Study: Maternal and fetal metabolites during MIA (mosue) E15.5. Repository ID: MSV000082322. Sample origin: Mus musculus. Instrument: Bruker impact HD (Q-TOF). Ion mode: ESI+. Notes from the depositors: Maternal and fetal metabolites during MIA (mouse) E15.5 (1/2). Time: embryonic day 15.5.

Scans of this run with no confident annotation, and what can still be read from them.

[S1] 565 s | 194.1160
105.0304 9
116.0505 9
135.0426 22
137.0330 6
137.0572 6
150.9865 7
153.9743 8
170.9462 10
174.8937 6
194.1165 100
Best ion formula, uncertain: C11H16NO2+. A better scan would help confirm this.

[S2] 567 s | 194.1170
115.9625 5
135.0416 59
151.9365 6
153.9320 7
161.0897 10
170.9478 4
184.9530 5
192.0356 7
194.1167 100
Best ion formula, uncertain: C11H16NO2+. A better scan would help confirm this.

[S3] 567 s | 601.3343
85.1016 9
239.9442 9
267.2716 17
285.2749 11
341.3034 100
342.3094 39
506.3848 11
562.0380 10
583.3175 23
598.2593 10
Probably LPI 18:0, C27H53O12P, as [M+H]+.
Peaks: 85.1016 C6H13+; 341.3034 C21H41O3+; 583.3175 C27H52O11P+ loss of H2O

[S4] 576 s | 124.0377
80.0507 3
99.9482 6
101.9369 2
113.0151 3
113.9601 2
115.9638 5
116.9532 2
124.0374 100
Reads as inorganic or metal-containing ion. A better scan would help confirm this.

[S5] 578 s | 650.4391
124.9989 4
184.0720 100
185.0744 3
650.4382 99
A weak lead: PC 25:1;O, C33H64NO9P, [M+H]+. A better scan would help confirm this.
Peaks: 184.0720 C5H15NO4P+; 650.4382 C33H65NO9P+ (precursor)

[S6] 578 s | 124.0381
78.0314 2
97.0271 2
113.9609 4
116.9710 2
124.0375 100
Reads as inorganic or metal-containing ion. A better scan would help confirm this.

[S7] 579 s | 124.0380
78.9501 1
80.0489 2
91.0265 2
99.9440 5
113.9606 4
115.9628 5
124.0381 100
Reads as inorganic or metal-containing ion. A better scan would help confirm this.

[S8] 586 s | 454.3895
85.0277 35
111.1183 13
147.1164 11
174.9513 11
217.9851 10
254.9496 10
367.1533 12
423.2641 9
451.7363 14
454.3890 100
Best ion formula, uncertain: C27H52NO4+. A better scan would help confirm this.

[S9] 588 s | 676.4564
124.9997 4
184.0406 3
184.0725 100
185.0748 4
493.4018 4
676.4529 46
Likely formula C35H66NO9P ([M+H]+, ion C35H67NO9P+). Likely class: Glycerophospholipids. A better scan would help confirm this.
Peaks: 124.9997 C2H6O4P+; 184.0725 C5H15NO4P+; 676.4529 C35H67NO9P+ (precursor)

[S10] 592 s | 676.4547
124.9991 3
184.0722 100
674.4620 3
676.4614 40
A weak lead: PS O-29:2, C35H66NO9P, [M+H]+.
Peaks: 184.0722 C5H15NO4P+

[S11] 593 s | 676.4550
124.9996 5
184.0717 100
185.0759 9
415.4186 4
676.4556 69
Likely formula C35H66NO9P ([M+H]+, ion C35H67NO9P+). Likely class: Glycerophospholipids.
Peaks: 124.9996 C2H6O4P+; 184.0717 C5H15NO4P+; 676.4556 C35H67NO9P+ (precursor)

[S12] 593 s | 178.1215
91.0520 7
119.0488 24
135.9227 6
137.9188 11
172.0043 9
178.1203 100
Best ion formula, uncertain: C11H16NO+.

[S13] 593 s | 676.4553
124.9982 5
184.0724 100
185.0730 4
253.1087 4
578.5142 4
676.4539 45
Likely formula C35H66NO9P ([M+H]+, ion C35H67NO9P+).
Peaks: 124.9982 C2H6O4P+; 184.0724 C5H15NO4P+; 676.4539 C35H67NO9P+ (precursor)

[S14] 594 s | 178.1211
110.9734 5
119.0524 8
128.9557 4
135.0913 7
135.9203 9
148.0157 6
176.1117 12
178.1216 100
Best ion formula, uncertain: C11H16NO+. A better scan would help confirm this.

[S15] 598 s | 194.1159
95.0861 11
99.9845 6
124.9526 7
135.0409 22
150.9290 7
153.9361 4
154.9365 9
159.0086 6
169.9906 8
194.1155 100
Best ion formula, uncertain: C11H16NO2+. A better scan would help confirm this.
